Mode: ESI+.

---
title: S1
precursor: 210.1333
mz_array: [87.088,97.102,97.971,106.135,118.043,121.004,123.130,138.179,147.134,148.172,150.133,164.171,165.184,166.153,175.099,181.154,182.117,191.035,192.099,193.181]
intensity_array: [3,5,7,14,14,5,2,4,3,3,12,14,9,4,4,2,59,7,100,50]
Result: Composition C8H20NO5+; not identified further. A better scan would help confirm this. Much of the strong signal is not assigned to this ion. Eluted at 2.8 min.

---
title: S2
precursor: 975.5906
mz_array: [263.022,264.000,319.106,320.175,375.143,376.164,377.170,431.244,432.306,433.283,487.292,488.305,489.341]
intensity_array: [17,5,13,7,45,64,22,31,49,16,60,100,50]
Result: Best ion formula, uncertain: C58H87O8P2+. What was isolated is the M+2 isotope of that ion. Eluted at 13.5 min.

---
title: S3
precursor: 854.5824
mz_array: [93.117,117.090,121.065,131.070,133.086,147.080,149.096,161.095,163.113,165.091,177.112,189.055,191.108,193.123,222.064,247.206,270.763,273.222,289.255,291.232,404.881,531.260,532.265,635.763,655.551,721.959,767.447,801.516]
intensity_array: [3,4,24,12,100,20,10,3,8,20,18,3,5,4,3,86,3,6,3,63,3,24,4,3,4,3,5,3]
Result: [M+NH4]+ of C43H80O15; a weak lead is CCCCCCCCCc1ccc(OCCOCCOCCOCCOCCOCCOCCOCCOCCOCCOCCOCCOCCOCCO)cc1 or something close to it. Likely class: Phenol ethers. Eluted at 15.1 min.
Peaks: 291.232: C19H31O2+; 273.222: C19H29O+; 247.206: C17H27O+; 193.123: C12H17O2+; 191.108: C12H15O2+; 177.112: C8H17O4+; 165.091: C10H13O2+; 163.113: C11H15O+; 149.096: C10H13O+; 147.080: C10H11O+; 133.086: C6H13O3+; 131.070: C6H11O3+; 121.065: C8H9O+
Ranked candidates for C43H80O15 [M+NH4]+: CCCCCCCCCc1ccc(OCCOCCOCCOCCOCCOCCOCCOCCOCCOCCOCCOCCOCCOCCO)cc1, p=0.23; CCC(C)CCC(CC)c1ccc(OCCOCCOCCOCCOCCOCCOCCOCCOCCOCCOCCOCCOCCOCCO)cc1, p=0.04; CCCCCCC(C)(C)c1ccc(OCCOCCOCCOCCOCCOCCOCCOCCOCCOCCOCCOCCOCCOCCO)cc1, p=0.03; something else, p=0.70

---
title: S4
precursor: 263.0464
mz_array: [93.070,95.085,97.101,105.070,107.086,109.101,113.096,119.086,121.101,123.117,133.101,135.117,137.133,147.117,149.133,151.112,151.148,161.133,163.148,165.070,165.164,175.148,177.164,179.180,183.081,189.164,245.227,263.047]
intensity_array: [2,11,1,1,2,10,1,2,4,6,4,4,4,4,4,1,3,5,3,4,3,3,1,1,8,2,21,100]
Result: Precursor loses HPO3 to 183.081, H3PO4 to 165.070. Low-mass fragments fit 119.086 C9H11+, 105.070 C8H9+, 93.070 C7H9+. Eluted at 16.3 min.

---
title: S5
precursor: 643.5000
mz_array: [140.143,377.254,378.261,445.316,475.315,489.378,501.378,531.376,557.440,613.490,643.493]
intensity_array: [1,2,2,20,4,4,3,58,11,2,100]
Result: Ranked ion formulas (unconfirmed): C34H67N4O7+ (90% of fragment height). Eluted at 21.9 min.

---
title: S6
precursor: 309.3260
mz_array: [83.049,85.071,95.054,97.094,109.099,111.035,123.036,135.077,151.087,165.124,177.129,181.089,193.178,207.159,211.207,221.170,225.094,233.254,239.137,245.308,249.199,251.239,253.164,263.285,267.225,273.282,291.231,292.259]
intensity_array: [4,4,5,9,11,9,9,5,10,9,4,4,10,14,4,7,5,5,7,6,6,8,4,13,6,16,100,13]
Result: Precursor loses C2H6O to 263.285. Eluted at 25.3 min.

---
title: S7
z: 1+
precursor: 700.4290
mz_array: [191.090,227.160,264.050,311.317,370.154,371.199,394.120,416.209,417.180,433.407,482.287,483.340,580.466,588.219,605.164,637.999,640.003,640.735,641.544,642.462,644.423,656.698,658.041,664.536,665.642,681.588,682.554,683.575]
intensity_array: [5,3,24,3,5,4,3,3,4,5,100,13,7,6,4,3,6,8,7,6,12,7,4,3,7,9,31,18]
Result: Best ion formula, uncertain: C42H58N3O6+. Another ion of the same compound would help confirm this. Eluted at 30.6 min.

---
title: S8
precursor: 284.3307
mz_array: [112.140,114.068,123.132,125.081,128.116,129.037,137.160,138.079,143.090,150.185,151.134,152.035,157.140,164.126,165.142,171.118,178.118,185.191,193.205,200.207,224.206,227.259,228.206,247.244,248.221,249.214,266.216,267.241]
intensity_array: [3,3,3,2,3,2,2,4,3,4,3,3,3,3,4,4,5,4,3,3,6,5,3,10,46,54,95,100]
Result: Best ion formula, uncertain: C19H42N+. Much of the strong signal is not assigned to this ion. Eluted at 40.7 min.

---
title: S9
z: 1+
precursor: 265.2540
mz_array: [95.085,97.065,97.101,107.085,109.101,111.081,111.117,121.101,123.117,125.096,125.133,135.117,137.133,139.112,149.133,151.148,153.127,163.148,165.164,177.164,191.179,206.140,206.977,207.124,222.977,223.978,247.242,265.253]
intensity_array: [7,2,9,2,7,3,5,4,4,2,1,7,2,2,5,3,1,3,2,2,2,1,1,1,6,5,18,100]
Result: Low-mass fragments fit 165.164 C12H21+, 163.148 C12H19+, 151.148 C11H19+, 149.133 C11H17+, 139.112 C9H15O+, 137.133 C10H17+, 135.117 C10H15+, 125.133 C9H17+, 125.096 C8H13O+, 123.117 C9H15+, 121.101 C9H13+, 111.117 C8H15+, 111.081 C7H11O+, 109.101 C8H13+, 107.085 C8H11+, 97.101 C7H13+, 95.085 C7H11+. Eluted at 41.7 min.

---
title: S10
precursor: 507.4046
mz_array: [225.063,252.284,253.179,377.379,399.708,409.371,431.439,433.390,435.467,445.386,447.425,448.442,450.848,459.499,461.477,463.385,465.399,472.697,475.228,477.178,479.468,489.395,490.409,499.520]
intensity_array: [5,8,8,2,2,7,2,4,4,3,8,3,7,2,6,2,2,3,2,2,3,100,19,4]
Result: Precursor loses H2O to 489.395. Ranked ion formulas (unconfirmed): C31H55O5+ (23% of fragment height). The first would be C31H54O5 as [M+H]+. Eluted at 44.8 min.

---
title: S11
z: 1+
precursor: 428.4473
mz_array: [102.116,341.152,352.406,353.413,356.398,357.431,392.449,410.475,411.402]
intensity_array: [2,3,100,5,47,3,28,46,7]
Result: Composition C27H58NO2+; not identified further. A better scan would help confirm this. Eluted at 45.9 min.

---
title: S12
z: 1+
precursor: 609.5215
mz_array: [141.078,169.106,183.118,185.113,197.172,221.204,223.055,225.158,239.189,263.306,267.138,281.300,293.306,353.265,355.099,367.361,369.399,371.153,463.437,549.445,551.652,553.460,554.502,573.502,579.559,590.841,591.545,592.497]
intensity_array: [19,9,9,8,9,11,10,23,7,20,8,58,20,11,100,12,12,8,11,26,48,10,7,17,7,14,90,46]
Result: Precursor loses NH3 to 592.497, 2 H2O to 573.502, C4H8 to 553.460. Eluted at 47.2 min.

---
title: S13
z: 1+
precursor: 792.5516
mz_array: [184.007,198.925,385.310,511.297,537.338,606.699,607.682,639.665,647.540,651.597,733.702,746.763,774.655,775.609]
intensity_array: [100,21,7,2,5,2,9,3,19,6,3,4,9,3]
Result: Best ion formula, uncertain: C45H79NO8P+. Eluted at 49.7 min.
Peaks: 385.310: C26H41O2+

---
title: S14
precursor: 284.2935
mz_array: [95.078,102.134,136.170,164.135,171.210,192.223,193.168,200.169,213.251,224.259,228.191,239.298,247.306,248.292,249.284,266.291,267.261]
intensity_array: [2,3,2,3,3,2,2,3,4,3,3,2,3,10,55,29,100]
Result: Best ion formula, uncertain: C18H38NO+. Much of the strong signal is not assigned to this ion. Eluted at 52.6 min.

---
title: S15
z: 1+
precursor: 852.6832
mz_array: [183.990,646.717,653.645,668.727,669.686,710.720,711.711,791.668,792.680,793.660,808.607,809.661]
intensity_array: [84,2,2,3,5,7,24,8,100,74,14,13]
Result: Best ion formula, uncertain: C50H95NO7P+. A better scan would help confirm this. Eluted at 63.8 min.

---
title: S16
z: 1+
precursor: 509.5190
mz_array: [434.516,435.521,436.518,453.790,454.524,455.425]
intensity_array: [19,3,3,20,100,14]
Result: Likely inorganic or metal-containing ion. Eluted at 65.9 min.

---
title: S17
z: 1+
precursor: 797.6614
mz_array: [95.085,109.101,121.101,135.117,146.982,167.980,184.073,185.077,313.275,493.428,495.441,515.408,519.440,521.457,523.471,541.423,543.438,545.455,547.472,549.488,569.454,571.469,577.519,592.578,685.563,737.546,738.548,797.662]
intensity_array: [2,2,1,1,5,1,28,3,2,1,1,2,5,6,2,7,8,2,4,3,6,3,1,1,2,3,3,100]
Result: Low-mass fragments fit 109.101 C8H13+, 95.085 C7H11+. Eluted at 69.0 min.

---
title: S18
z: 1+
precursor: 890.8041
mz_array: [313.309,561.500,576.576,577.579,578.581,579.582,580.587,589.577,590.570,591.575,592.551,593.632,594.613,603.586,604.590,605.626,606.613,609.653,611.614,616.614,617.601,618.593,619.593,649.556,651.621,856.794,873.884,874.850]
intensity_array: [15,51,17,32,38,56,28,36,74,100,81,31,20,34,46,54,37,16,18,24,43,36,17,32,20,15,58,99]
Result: Best ion formula, uncertain: C56H106NO6+. What was isolated is the M+2 isotope of that ion. Eluted at 71.1 min.

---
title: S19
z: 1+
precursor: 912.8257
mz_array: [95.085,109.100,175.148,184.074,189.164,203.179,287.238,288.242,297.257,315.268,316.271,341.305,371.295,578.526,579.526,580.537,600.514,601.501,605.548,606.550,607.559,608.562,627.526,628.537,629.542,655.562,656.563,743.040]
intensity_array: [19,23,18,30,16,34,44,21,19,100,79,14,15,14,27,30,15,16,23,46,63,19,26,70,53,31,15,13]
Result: Not annotated. Eluted at 71.8 min.

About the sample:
Species: Homo sapiens
Acquired on: LTQ Orbitrap Velos
Study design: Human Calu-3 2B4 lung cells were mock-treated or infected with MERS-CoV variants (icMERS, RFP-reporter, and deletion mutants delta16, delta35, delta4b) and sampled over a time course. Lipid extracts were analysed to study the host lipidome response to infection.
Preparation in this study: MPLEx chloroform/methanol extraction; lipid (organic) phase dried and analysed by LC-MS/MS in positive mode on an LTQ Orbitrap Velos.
Method: lipidomics, positive mode
Time: 12 hours
Material: Calu-3 2B4 cells
Treatment: MERS-CoV delta16 mutant infection
Study: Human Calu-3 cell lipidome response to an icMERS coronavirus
